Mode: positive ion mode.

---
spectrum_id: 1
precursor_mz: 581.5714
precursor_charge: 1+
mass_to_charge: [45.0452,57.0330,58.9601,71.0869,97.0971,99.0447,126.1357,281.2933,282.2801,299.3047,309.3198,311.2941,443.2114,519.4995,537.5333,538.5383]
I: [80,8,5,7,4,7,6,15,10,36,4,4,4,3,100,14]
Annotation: By mass alone: 99.0447 C5H7O2+, 57.0330 C3H5O+. Ranked ion formulas (unconfirmed): C35H73N4O2+, score 0.16. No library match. Observed at 7645 s.

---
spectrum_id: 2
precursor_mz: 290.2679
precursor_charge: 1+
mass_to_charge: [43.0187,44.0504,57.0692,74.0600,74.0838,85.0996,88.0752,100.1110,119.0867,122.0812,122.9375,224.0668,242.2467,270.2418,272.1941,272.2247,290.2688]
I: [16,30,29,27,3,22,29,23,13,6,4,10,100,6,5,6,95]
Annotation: C16H36NO3+; most likely C16H35NO3 as [M+H]+. No structure assigned. Observed at 7652 s.
Fragment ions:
  m/z 43.0187 C2H3O+
  m/z 44.0504 C2H6N+
  m/z 57.0692 C4H9+
  m/z 74.0600 C3H8NO+
  m/z 88.0752 C4H10NO+
  m/z 100.1110 C6H14N+ (loss of C10H22O3)
  m/z 122.0812 C4H12NO3+ (loss of C12H24)
  m/z 242.2467 C15H32NO+ (loss of CH4O2)
  m/z 290.2688 C16H36NO3+ precursor
Candidates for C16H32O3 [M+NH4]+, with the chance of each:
  hydroxyhexadecanoate, CCCCCCCCCCCCCCC(O)C(=O)O (13%)
  none of these (87%)

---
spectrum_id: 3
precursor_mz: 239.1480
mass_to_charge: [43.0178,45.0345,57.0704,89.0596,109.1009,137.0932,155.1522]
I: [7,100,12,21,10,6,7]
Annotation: Tentative composition C10H23O6+. A better scan would help confirm this. Observed at 7656 s.

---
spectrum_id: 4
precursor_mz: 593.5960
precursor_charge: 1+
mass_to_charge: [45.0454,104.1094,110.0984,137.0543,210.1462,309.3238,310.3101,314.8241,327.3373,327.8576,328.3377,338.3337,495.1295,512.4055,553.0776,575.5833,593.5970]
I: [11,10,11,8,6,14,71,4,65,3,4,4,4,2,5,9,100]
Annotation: Tentative composition C38H77N2O2+. This spectrum alone may not be enough to confirm it. Observed at 7664 s.
Fragment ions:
  m/z 310.3101 C20H40NO+
  m/z 327.3373 C20H43N2O+
  m/z 575.5833 C38H75N2O+ (loss of H2O)
  m/z 593.5970 C38H77N2O2+ precursor
Candidates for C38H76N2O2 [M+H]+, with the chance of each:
  CCCCCCCCCCCCCCCCCC(=O)NCCNC(=O)CCCCCCCCCCCCCCCCC (52%)
  N-(2-aminoethyl)-N-octadecanoyloctadecanamide, CCCCCCCCCCCCCCCCCC(=O)N(CCN)C(=O)CCCCCCCCCCCCCCCCC (3%)
  none of these (45%)

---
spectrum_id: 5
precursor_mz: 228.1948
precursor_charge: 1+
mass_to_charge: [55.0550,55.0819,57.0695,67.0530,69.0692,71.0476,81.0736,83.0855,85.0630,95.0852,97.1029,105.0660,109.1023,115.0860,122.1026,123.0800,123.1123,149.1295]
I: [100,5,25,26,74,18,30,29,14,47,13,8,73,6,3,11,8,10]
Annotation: Composition C13H26NO2+; not identified further. A better scan would help confirm this. Observed at 7669 s.
Fragment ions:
  m/z 55.0550 C4H7+ (loss of C9H19NO2)
  m/z 57.0695 C4H9+ (loss of C9H17NO2)
  m/z 69.0692 C5H9+ (loss of C8H17NO2)
  m/z 83.0855 C6H11+ (loss of C7H15NO2)
  m/z 95.0852 C7H11+ (loss of C6H15NO2)
  m/z 123.0800 C8H11O+ (loss of C5H15NO)

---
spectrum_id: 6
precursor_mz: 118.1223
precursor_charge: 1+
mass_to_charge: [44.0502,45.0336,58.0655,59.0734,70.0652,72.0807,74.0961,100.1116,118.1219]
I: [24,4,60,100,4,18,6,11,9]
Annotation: Likely N,N-Diethylethanolamine, CCN(CC)CCO (C6H15NO, [M+H]+). Observed at 7672 s.
Fragment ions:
  m/z 44.0502 C2H6N+ (loss of C4H10O)
  m/z 58.0655 C3H8N+ (loss of C3H8O)
  m/z 72.0807 C4H10N+ (loss of C2H6O)
  m/z 74.0961 C4H12N+ (loss of C2H4O)
  m/z 100.1116 C6H14N+ (loss of H2O)
  m/z 118.1219 C6H16NO+ precursor
Candidates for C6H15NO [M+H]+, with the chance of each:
  N,N-Diethylethanolamine, CCN(CC)CCO (80%)
  none of these (20%)

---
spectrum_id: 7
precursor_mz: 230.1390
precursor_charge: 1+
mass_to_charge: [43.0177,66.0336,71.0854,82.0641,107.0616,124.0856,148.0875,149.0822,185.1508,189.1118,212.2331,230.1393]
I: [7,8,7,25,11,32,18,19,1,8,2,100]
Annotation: Composition C12H16N5+; not identified further. Observed at 7677 s.
Fragment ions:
  m/z 66.0336 C4H4N+ (loss of C8H12N4)
  m/z 71.0854 C5H11+ (loss of C7H5N5)
  m/z 82.0641 C5H8N+ (loss of C7H8N4)
  m/z 148.0875 C8H10N3+ (loss of C4H6N2)
  m/z 149.0822 C7H9N4+ (loss of C5H7N)
  m/z 230.1393 C12H16N5+ precursor

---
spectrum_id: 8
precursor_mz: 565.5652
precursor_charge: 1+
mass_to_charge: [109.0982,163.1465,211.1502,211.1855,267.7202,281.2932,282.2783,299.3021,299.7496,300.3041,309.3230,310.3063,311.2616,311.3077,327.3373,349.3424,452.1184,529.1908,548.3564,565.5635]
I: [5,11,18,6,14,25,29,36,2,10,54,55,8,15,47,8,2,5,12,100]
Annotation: Tentative composition C36H73N2O2+. A better scan would help confirm this. Observed at 7678 s.

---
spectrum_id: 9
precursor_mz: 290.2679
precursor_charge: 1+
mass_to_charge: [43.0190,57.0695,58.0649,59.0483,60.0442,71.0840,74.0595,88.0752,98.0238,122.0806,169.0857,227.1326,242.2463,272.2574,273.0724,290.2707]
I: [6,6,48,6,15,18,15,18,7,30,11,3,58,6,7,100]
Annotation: Losses from the precursor: H2O to 272.2574. Ranked ion formulas (unconfirmed): C16H36NO3+, score 0.90. Top candidate: [M+H]+ of C16H35NO3. Assuming C16H36NO3+: main product ions: 272.2574 C16H34NO2+, 242.2463 C15H32NO+, 122.0806 C4H12NO3+, 88.0752 C4H10NO+, 74.0595 C3H8NO+, 60.0442 C2H6NO+, 59.0483 C3H7O+, 58.0649 C3H8N+, 57.0695 C4H9+. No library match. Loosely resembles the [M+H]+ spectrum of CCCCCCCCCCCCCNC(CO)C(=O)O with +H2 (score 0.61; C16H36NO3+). Observed at 7689 s.

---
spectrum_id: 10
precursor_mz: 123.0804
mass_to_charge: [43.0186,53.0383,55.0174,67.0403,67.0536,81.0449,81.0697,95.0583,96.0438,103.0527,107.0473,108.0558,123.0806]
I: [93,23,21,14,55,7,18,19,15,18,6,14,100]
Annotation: Tentative composition C8H11O+. Observed at 7691 s.
Fragment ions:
  m/z 43.0186 C2H3O+ (loss of C6H8)
  m/z 53.0383 C4H5+ (loss of C4H6O)
  m/z 55.0174 C3H3O+ (loss of C5H8)
  m/z 67.0536 C5H7+ (loss of C3H4O)
  m/z 81.0697 C6H9+ (loss of C2H2O)
  m/z 108.0558 C7H8O+•
  m/z 123.0806 C8H11O+ precursor

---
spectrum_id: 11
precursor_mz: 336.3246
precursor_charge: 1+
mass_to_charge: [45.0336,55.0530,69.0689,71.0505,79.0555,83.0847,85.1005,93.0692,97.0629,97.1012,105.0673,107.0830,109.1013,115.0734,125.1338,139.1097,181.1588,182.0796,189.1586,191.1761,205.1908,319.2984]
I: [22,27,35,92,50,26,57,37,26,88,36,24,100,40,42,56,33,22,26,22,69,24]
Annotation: Tentatively the lipid FA 22:2 amide (C22H41NO, [M+H]+). Observed at 7692 s.

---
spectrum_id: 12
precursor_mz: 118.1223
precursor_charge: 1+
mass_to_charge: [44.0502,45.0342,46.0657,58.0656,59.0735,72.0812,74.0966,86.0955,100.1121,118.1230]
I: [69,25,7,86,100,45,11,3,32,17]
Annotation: Likely N,N-Diethylethanolamine, CCN(CC)CCO (C6H15NO, [M+H]+). Class: Organonitrogen compounds. Observed at 7704 s.
Fragment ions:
  m/z 44.0502 C2H6N+ (loss of C4H10O)
  m/z 45.0342 C2H5O+ (loss of C4H11N)
  m/z 46.0657 C2H8N+ (loss of C4H8O)
  m/z 58.0656 C3H8N+ (loss of C3H8O)
  m/z 72.0812 C4H10N+ (loss of C2H6O)
  m/z 74.0966 C4H12N+ (loss of C2H4O)
  m/z 100.1121 C6H14N+ (loss of H2O)
  m/z 118.1230 C6H16NO+ precursor
Candidates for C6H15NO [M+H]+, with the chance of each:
  N,N-Diethylethanolamine, CCN(CC)CCO (80%)
  none of these (20%)

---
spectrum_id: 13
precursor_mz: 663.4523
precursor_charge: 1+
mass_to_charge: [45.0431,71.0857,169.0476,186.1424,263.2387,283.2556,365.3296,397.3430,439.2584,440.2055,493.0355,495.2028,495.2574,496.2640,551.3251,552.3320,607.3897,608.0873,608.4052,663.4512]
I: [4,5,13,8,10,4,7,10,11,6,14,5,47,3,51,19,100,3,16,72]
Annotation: Tentatively Tris(2,4-di-tert-butylphenyl)phosphate, CC(C)(C)c1ccc(OP(=O)(Oc2ccc(C(C)(C)C)cc2C(C)(C)C)Oc2ccc(C(C)(C)C)cc2C(C)(C)C)c(C(C)(C)C)c1 or a related isomer (C42H63O4P, [M+H]+). Class: Organic phosphoric acids and derivatives. Observed at 7713 s.
Fragment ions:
  m/z 71.0857 C5H11+
  m/z 551.3251 C34H48O4P+ (loss of C8H16)
  m/z 552.3320 C34H49O4P+•
  m/z 607.3897 C38H56O4P+ (loss of C4H8)
  m/z 663.4512 C42H64O4P+ precursor
Candidates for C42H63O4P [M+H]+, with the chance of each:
  Tris(2,4-di-tert-butylphenyl)phosphate, CC(C)(C)c1ccc(OP(=O)(Oc2ccc(C(C)(C)C)cc2C(C)(C)C)Oc2ccc(C(C)(C)C)cc2C(C)(C)C)c(C(C)(C)C)c1 (42%)
  tris(2,5-ditert-butylphenyl) phosphate, CC(C)(C)c1ccc(C(C)(C)C)c(OP(=O)(Oc2cc(C(C)(C)C)ccc2C(C)(C)C)Oc2cc(C(C)(C)C)ccc2C(C)(C)C)c1 (4%)
  none of these (54%)

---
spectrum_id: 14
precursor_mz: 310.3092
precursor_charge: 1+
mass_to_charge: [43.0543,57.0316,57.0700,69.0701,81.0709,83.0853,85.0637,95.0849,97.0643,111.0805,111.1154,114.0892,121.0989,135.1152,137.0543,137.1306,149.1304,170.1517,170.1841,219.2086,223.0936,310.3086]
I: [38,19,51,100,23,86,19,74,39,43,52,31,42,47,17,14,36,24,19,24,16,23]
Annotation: Tentatively the lipid FA 20:1 amide (C20H39NO, [M+H]+). Observed at 7715 s.
Fragment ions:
  m/z 43.0543 C3H7+
  m/z 57.0700 C4H9+
  m/z 69.0701 C5H9+
  m/z 83.0853 C6H11+
  m/z 85.0637 C5H9O+
  m/z 95.0849 C7H11+
  m/z 97.0643 C6H9O+
  m/z 111.0805 C7H11O+ (loss of C13H29N)
  m/z 310.3086 C20H40NO+ precursor

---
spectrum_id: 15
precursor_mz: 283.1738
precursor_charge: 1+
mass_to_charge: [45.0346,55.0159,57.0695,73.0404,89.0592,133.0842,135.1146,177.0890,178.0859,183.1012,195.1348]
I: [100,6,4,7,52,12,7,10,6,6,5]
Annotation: Tentative composition C12H27O7+. This spectrum alone may not be enough to confirm it. Observed at 7719 s.

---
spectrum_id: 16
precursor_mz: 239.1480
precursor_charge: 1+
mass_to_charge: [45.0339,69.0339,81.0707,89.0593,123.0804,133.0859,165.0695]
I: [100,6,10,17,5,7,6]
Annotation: Likely pentaethylene glycol, OCCOCCOCCOCCOCCO (C10H22O6, [M+H]+). Observed at 7720 s.
Fragment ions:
  m/z 45.0339 C2H5O+ (loss of C8H18O5)
  m/z 69.0339 C4H5O+ (loss of C6H18O5)
  m/z 81.0707 C6H9+ (loss of C4H14O6)
  m/z 89.0593 C4H9O2+ from *CCOCCO
  m/z 123.0804 C8H11O+ (loss of C2H12O5)
  m/z 133.0859 C6H13O3+ from *CCOCCOCCO
Candidates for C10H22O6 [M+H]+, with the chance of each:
  pentaethylene glycol, OCCOCCOCCOCCOCCO (79%)
  none of these (21%)

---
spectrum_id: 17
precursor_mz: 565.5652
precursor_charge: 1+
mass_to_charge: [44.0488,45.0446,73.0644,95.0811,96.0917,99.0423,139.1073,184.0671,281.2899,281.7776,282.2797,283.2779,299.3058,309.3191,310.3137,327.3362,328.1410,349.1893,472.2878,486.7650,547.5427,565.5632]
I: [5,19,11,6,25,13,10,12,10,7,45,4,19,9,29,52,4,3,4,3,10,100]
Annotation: C36H73N2O2+; most likely C36H72N2O2 as [M+H]+. No structure assigned. Observed at 7723 s.
Fragment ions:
  m/z 44.0488 C2H6N+
  m/z 73.0644 C4H9O+
  m/z 282.2797 C18H36NO+
  m/z 299.3058 C18H39N2O+
  m/z 327.3362 C20H43N2O+
  m/z 565.5632 C36H73N2O2+ precursor
Candidates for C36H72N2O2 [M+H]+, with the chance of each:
  N-[2-(hexadecanoylamino)ethyl]octadecanamide, CCCCCCCCCCCCCCCCCC(=O)NCCNC(=O)CCCCCCCCCCCCCCC (38%)
  N-[4-(hexadecanoylamino)butyl]hexadecanamide, CCCCCCCCCCCCCCCC(=O)NCCCCNC(=O)CCCCCCCCCCCCCCC (28%)
  none of these (34%)

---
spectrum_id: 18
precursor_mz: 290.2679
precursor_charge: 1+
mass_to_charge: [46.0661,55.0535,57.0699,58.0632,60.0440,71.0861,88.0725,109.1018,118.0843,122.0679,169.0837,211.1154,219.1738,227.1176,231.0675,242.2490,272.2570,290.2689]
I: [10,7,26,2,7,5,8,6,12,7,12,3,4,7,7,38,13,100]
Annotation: C16H36NO3+; most likely C16H35NO3 as [M+H]+. No structure assigned. Observed at 7725 s.

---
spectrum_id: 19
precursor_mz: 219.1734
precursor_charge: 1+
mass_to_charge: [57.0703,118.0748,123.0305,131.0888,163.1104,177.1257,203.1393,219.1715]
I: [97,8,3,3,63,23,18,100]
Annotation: Losses from the precursor: C3H6 to 177.1257, C4H8 to 163.1104. By mass alone: 57.0703 C4H9+. Formula: undetermined. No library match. Observed at 7732 s.

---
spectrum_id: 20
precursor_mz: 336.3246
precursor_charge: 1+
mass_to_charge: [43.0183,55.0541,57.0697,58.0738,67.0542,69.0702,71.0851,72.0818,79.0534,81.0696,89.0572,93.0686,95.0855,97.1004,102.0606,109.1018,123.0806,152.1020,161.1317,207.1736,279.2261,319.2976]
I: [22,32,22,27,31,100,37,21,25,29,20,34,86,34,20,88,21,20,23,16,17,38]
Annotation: Tentative composition C22H42NO+. Observed at 7740 s.
Fragment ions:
  m/z 43.0183 C2H3O+
  m/z 55.0541 C4H7+
  m/z 57.0697 C4H9+
  m/z 67.0542 C5H7+
  m/z 69.0702 C5H9+
  m/z 71.0851 C5H11+
  m/z 79.0534 C6H7+
  m/z 81.0696 C6H9+
  m/z 95.0855 C7H11+
  m/z 97.1004 C7H13+
  m/z 109.1018 C8H13+
  m/z 123.0806 C8H11O+
  m/z 161.1317 C12H17+ (loss of C10H25NO)
  m/z 207.1736 C14H23O+ (loss of C8H19N)
  m/z 319.2976 C22H39O+ (loss of NH3)

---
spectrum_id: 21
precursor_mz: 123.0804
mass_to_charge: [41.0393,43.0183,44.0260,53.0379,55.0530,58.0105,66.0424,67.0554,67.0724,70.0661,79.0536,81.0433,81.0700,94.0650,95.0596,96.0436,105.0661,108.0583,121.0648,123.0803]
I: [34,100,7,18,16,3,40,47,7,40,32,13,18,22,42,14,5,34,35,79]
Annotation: Losses from the precursor: C2H2O to 81.0700. By mass alone: 121.0648 C8H9O+, 94.0650 C6H8N+, 81.0700 C6H9+, 79.0536 C6H7+, 53.0379 C4H5+, 43.0183 C2H3O+, 41.0393 C3H5+. Formula: undetermined. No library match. Observed at 7741 s.

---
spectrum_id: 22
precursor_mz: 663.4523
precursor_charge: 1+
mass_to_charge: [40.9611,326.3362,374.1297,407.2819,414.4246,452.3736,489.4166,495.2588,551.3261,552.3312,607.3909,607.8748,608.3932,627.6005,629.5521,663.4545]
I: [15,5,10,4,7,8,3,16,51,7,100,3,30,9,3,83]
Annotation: C42H64O4P+; most likely C42H63O4P as [M+H]+. No structure assigned. A better scan would help confirm this. Observed at 7745 s.
Fragment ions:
  m/z 551.3261 C34H48O4P+ (loss of C8H16)
  m/z 607.3909 C38H56O4P+ (loss of C4H8)
  m/z 663.4545 C42H64O4P+ precursor
Candidates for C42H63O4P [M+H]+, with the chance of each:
  Tris(2,4-di-tert-butylphenyl)phosphate, CC(C)(C)c1ccc(OP(=O)(Oc2ccc(C(C)(C)C)cc2C(C)(C)C)Oc2ccc(C(C)(C)C)cc2C(C)(C)C)c(C(C)(C)C)c1 (15%)
  none of these (85%)

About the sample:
Source: Homo sapiens
Mass spectrometer: 6545 Q-TOF LC/MS
Data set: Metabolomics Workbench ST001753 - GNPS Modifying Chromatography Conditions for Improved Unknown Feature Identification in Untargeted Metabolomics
